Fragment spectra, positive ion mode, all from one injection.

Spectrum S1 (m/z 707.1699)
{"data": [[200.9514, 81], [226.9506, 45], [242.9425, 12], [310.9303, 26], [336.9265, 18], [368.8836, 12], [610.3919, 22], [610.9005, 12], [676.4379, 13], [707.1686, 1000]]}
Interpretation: Reads as siloxane background ion. This scan alone may not settle the call. Elutes at 9.4 min.

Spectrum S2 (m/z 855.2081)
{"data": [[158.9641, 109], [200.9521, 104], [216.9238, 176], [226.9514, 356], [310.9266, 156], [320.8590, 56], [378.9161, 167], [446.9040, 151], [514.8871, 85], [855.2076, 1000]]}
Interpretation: Reads as siloxane background ion. This scan alone may not settle the call. Elutes at 10.3 min.

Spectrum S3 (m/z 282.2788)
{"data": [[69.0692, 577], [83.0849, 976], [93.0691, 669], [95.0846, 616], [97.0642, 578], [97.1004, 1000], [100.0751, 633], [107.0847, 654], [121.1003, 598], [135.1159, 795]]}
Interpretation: A weak lead: FA 18:1 amide, C18H35NO, [M+H]+. Elutes at 7.9 min.

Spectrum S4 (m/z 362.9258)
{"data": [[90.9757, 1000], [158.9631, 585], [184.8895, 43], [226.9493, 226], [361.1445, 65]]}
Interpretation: Reads as inorganic or metal-containing ion. Elutes at 10.2 min.

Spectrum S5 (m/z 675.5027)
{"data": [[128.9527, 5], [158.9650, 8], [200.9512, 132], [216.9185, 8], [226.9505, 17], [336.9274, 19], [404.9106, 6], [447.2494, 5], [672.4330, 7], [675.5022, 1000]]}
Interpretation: Reads as inorganic or metal-containing ion. Elutes at 9.0 min.

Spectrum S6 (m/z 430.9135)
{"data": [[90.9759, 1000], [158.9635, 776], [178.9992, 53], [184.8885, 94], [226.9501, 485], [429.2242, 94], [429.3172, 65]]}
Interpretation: Likely salt cluster ion: C6H6O12Na7+. Elutes at 9.5 min.

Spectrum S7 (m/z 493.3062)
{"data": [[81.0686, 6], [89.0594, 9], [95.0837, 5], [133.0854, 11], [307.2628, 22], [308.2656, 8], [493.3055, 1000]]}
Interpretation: Best ion formula, uncertain: C30H41N2O4+. This scan alone may not settle the call. Elutes at 7.9 min.

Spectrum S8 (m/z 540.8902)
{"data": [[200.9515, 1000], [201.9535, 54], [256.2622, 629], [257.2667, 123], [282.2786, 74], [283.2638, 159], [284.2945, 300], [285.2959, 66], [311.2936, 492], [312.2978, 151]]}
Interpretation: Reads as inorganic or metal-containing ion. This scan alone may not settle the call. Elutes at 9.9 min.

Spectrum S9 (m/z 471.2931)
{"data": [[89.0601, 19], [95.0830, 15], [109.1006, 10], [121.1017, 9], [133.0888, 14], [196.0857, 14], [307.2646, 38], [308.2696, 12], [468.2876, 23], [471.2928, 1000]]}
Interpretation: Low-mass fragments fit 109.1006 C8H13+, 89.0601 C4H9O2+. Elutes at 7.9 min.

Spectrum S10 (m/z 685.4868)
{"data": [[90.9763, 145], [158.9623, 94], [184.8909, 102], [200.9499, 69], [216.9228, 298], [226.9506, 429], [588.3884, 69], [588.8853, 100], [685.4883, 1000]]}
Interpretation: Reads as siloxane background ion. This scan alone may not settle the call. Elutes at 9.4 min.

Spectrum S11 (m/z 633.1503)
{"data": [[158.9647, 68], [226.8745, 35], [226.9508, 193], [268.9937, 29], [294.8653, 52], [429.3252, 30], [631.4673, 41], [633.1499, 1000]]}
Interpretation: Best ion formula, uncertain: C33H31Cl2N4O3S+. This scan alone may not settle the call. Elutes at 8.9 min.

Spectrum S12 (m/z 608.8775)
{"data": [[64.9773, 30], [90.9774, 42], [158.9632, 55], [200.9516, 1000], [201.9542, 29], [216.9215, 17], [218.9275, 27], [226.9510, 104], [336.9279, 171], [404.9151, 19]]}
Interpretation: Reads as inorganic or metal-containing ion. Elutes at 10.3 min.

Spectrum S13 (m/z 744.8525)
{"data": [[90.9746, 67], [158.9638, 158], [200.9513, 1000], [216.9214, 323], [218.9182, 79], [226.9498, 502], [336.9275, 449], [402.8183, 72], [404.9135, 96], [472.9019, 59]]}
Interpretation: Likely salt cluster ion: C8H13O22PNa11+. Elutes at 10.6 min.

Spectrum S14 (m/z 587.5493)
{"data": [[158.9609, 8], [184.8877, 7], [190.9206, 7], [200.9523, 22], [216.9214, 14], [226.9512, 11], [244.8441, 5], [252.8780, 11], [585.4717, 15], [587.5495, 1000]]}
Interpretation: Reads as inorganic or metal-containing ion. Elutes at 9.7 min.

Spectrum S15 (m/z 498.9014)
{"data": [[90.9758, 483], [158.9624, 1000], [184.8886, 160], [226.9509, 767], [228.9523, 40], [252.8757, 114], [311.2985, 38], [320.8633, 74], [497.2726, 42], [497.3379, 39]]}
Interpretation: Likely salt cluster ion: C7H3O10F6Na6+. Elutes at 9.7 min.

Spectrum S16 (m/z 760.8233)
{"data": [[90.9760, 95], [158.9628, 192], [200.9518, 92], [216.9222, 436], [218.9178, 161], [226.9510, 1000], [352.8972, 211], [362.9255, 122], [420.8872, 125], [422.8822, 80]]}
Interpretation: Likely salt cluster ion: C10H10O20ClNa12+. Elutes at 10.4 min.

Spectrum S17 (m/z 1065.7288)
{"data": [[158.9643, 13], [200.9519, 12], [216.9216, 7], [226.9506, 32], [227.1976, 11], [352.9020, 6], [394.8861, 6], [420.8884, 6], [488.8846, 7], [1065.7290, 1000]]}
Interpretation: Best ion formula, uncertain: C56H105O18+. Another ion of the same compound would help confirm this. Elutes at 9.5 min.

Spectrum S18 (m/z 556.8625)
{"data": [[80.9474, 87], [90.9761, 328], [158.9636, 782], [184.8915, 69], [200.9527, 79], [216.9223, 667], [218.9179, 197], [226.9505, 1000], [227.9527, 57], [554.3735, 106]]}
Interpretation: Reads as inorganic or metal-containing ion. Elutes at 10.3 min.

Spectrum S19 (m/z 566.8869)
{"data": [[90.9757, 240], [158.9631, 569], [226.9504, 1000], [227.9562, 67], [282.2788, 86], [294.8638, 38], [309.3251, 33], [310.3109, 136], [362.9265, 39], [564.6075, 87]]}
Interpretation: Reads as inorganic or metal-containing ion. Elutes at 10.0 min.

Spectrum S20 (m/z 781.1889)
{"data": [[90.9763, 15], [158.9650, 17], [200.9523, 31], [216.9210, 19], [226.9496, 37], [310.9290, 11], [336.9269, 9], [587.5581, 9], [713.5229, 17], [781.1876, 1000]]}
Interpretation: Reads as siloxane background ion. This scan alone may not settle the call. Elutes at 9.8 min.

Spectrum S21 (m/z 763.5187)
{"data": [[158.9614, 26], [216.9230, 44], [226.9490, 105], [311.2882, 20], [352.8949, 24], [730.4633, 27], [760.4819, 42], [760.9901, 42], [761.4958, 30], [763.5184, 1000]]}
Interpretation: Best ion formula, uncertain: C38H76NaO13+. This scan alone may not settle the call. Elutes at 8.2 min.

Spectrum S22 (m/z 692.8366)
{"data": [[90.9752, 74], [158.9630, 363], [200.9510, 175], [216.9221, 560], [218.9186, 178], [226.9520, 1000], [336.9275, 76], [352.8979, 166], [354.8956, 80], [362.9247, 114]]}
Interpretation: Reads as inorganic or metal-containing ion. Elutes at 9.9 min.

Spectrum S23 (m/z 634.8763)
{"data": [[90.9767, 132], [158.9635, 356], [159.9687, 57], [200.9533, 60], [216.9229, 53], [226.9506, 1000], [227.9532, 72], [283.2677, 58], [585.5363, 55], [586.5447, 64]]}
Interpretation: Reads as inorganic or metal-containing ion. Elutes at 10.4 min.

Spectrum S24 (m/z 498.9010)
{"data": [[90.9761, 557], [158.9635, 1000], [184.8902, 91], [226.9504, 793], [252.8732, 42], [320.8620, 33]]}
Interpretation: Likely salt cluster ion: C7H3O10F6Na6+. Elutes at 10.2 min.

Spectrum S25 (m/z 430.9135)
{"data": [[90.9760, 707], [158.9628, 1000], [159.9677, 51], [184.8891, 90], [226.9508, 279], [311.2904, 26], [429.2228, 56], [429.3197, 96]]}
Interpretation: Likely salt cluster ion: C6H6O12Na7+. Elutes at 10.0 min.

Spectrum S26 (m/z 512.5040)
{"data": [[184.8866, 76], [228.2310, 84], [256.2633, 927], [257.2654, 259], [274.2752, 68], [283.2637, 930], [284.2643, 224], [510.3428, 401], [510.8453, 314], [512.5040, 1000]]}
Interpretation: Ion formula C32H66NO3+; adduct and structure open. This scan alone may not settle the call. Elutes at 9.0 min.

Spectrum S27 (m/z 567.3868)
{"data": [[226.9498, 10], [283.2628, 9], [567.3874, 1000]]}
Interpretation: Best ion formula, uncertain: C30H56NaO8+. This scan alone may not settle the call. Elutes at 8.1 min.

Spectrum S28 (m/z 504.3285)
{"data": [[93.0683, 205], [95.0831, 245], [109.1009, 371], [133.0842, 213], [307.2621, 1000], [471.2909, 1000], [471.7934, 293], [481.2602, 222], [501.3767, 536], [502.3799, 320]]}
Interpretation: Low-mass fragments fit 109.1009 C8H13+. Elutes at 7.9 min.

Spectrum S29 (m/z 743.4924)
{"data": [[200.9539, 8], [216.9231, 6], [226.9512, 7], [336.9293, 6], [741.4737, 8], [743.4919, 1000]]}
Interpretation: Ion formula C38H72NaO12+; adduct and structure open. Another ion of the same compound would help confirm this. Elutes at 8.0 min.

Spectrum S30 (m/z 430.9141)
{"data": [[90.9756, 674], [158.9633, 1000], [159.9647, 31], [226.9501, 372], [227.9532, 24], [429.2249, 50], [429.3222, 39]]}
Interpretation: Likely salt cluster ion: C6H6O12Na7+. Elutes at 10.6 min.

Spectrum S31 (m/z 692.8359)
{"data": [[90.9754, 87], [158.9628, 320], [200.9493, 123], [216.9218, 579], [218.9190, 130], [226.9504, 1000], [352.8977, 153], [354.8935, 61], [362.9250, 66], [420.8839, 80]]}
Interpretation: Reads as inorganic or metal-containing ion. Elutes at 10.5 min.

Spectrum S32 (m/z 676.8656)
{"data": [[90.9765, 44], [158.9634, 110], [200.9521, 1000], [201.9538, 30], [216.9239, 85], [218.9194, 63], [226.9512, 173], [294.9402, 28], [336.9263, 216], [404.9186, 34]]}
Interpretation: Reads as inorganic or metal-containing ion. Elutes at 10.3 min.

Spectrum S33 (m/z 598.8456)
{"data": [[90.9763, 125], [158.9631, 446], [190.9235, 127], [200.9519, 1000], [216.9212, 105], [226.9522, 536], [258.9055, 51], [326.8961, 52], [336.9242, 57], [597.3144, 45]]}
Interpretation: Reads as inorganic or metal-containing ion. Elutes at 10.4 min.

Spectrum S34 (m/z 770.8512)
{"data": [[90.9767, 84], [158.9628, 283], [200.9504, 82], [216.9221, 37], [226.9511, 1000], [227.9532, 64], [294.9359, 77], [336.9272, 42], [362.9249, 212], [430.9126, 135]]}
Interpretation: Likely salt cluster ion: C11H7O18F6Na10+. This scan alone may not settle the call. Elutes at 10.5 min.

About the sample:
Source given for the study: Marine Sediment
Instrument: impact
Study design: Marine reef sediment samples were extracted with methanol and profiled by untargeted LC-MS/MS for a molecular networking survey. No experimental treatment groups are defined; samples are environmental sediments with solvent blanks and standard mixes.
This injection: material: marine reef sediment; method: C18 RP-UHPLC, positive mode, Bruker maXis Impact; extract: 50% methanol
Data set: SEED Sediment Samples Dec 2018
Repository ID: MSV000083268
